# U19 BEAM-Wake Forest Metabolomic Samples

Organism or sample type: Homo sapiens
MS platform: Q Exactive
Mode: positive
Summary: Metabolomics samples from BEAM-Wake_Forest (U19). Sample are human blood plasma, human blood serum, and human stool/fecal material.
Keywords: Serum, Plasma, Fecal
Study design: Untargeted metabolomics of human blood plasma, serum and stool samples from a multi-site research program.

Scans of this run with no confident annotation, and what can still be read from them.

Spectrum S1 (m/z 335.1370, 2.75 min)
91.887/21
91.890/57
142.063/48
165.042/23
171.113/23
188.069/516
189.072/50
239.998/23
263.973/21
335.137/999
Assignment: [M+Na]+ of C18H20N2O3; a weak lead is Phe-Phe, NC(Cc1ccccc1)C(=O)NC(Cc1ccccc1)C(=O)O or something close to it. This scan alone may not settle the call.
Structure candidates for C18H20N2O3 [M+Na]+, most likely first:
- Phe-Phe, NC(Cc1ccccc1)C(=O)NC(Cc1ccccc1)C(=O)O, p=0.52
- 3-phenyl-2-(2-phenylethylcarbamoylamino)propanoic acid, O=C(NCCc1ccccc1)NC(Cc1ccccc1)C(=O)O, p=0.04
- Cc1cccc(NC(=O)NC(Cc2ccccc2)C(=O)O)c1C, p=0.03
- something else, p=0.41
Peaks:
- 142.063 C8H9NNa+
- 171.113 C8H15N2O2+
- 188.069 C9H11NNaO2+
- 335.137 precursor

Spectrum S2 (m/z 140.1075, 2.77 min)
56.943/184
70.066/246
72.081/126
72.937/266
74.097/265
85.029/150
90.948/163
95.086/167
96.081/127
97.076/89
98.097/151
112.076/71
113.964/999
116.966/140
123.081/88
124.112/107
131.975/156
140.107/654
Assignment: Ion formula probably C8H14NO+.

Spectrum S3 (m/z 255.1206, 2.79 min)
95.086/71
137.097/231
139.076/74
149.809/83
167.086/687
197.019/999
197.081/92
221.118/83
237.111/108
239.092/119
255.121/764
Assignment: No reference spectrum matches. Formula: undetermined. Losses from the precursor: H2O to 237.111. Low-mass fragments fit 95.086 C7H11+.
